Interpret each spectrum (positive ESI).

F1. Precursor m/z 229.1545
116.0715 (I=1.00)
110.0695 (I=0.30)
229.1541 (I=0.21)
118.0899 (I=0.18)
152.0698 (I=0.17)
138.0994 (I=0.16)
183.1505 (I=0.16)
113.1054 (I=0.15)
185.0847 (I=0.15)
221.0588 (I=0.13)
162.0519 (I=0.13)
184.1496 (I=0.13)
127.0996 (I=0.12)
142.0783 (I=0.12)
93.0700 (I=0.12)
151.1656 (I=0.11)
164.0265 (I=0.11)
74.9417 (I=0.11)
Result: Best ion formula, uncertain: C11H21N2O3+. This scan alone may not settle the call. tR 0.7 min.

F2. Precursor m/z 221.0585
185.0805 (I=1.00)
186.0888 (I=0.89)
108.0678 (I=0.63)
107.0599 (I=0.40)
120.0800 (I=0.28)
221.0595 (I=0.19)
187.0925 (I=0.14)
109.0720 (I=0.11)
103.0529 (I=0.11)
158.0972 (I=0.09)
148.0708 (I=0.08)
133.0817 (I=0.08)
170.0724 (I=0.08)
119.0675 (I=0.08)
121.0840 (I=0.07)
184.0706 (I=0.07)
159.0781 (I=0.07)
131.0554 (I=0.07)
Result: C10H10ClN4+; most likely C10H9ClN4 as [M+H]+. No structure assigned. Estimated probability 0.76. tR 0.7 min.
Candidates for C10H9ClN4 [M+H]+, with the chance of each: 4-N-(6-chloropyridazin-3-yl)benzene-1,4-diamine, Nc1ccc(Nc2ccc(Cl)nn2)cc1, p=22%; something else, p=78%
Peak formulas, by exact mass: 103.0529 C8H7+; 107.0599 C6H7N2+; 108.0678 C6H8N2+•; 120.0800 C8H10N+; 185.0805 C10H9N4+ (HCl lost); 186.0888 C10H10N4+•; 221.0595 C10H10ClN4+ (precursor)

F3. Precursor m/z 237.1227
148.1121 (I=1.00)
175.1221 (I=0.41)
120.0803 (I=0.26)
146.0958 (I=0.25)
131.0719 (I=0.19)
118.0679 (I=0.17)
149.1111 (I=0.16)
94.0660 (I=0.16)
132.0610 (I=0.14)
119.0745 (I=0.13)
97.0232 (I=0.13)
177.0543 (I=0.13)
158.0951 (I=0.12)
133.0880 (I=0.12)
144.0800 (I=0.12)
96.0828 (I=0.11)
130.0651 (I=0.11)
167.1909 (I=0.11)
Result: Best ion formula, uncertain: C12H17N2O3+. Estimated probability 0.69. tR 0.8 min.
Peak formulas, by exact mass: 94.0660 C6H8N+; 120.0803 C8H10N+; 130.0651 C9H8N+; 131.0719 C9H9N+•; 144.0800 C10H10N+ (C2H7NO3 lost); 146.0958 C10H12N+ (C2H5NO3 lost); 148.1121 C10H14N+ (C2H3NO3 lost); 158.0951 C11H12N+ (CH5NO3 lost); 175.1221 C11H15N2+ (CH2O3 lost); 177.0543 C10H9O3+ (C2H8N2 lost)

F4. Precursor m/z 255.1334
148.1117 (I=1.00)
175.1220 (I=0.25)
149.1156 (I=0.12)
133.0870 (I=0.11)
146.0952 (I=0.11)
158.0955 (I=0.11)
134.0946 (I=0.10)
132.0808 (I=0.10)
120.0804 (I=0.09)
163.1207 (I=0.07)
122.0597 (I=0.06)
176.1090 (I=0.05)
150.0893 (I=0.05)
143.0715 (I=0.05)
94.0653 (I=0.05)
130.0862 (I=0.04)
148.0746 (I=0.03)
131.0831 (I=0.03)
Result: C12H19N2O4+; most likely C12H18N2O4 as [M+H]+. No structure assigned. Estimated probability 0.88. tR 0.8 min.
Candidates for C12H18N2O4 [M+H]+, with the chance of each: pyrraline, NC(CCCCn1c(C=O)ccc1CO)C(=O)O, p=30%; something else, p=70%
Peak formulas, by exact mass: 94.0653 C6H8N+; 120.0804 C8H10N+; 122.0597 C7H8NO+; 132.0808 C9H10N+; 146.0952 C10H12N+; 148.1117 C10H14N+; 158.0955 C11H12N+ (CH7NO4 lost); 175.1220 C11H15N2+ (CH4O4 lost)

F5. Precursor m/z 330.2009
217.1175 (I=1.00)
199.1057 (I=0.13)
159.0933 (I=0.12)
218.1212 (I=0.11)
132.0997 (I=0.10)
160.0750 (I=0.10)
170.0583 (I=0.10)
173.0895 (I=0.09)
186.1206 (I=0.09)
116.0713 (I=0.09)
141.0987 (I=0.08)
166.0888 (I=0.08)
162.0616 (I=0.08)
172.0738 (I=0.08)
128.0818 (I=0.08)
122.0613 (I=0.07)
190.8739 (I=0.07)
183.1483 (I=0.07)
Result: Best ion formula, uncertain: C15H28N3O5+. This ion alone may not settle the call. Estimated probability 0.60. tR 0.9 min.
Peak formulas, by exact mass: 116.0713 C5H10NO2+; 128.0818 C5H10N3O+; 160.0750 C10H10NO+; 183.1483 C10H19N2O+; 217.1175 C9H17N2O4+

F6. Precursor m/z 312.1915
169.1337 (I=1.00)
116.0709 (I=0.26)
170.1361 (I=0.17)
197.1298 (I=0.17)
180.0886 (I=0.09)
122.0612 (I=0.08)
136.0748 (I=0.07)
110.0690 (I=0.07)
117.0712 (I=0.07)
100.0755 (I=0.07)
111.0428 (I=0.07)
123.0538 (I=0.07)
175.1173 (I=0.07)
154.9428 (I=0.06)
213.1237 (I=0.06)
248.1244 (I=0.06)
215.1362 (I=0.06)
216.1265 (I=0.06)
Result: Best ion formula, uncertain: C15H26N3O4+. Estimated probability 0.53. tR 0.9 min.
Candidates for C15H25N3O4 [M+H]+, with the chance of each: Pro-Val-Pro, CC(C)C(NC(=O)C1CCCN1)C(=O)N1CCCC1C(=O)O, p=22%; Val-pro-pro, CC(C)C(N)C(=O)N1CCCC1C(=O)N1CCCC1C(=O)O, p=6%; something else, p=72%
Peak formulas, by exact mass: 100.0755 C5H10NO+; 116.0709 C5H10NO2+; 136.0748 C8H10NO+; 169.1337 C9H17N2O+; 213.1237 C10H17N2O3+ (C5H9NO lost)

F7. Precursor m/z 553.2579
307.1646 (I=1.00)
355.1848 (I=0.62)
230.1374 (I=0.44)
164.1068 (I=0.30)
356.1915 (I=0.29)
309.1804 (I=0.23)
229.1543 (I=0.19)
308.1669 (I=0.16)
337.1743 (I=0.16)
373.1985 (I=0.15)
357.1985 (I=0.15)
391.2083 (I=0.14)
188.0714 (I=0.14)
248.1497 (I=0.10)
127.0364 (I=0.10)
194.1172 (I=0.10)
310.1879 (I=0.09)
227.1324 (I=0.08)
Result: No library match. No confident formula. Losses from the precursor: C12H20O10 to 229.1543. tR 1.0 min.

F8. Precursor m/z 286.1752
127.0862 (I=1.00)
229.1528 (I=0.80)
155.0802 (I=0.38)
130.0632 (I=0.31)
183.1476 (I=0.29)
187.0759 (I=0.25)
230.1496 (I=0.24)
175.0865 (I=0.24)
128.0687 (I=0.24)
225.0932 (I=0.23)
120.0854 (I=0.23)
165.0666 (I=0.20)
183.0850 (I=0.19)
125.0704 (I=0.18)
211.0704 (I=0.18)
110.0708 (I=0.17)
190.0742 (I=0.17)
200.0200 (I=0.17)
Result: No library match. Candidate ion formulas, none certain: C13H24N3O4+, score 0.13. tR 1.0 min.

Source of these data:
Organisms in the study include: Homo sapiens, Rattus norvegicus
Mass spectrometer: maXis
Preparation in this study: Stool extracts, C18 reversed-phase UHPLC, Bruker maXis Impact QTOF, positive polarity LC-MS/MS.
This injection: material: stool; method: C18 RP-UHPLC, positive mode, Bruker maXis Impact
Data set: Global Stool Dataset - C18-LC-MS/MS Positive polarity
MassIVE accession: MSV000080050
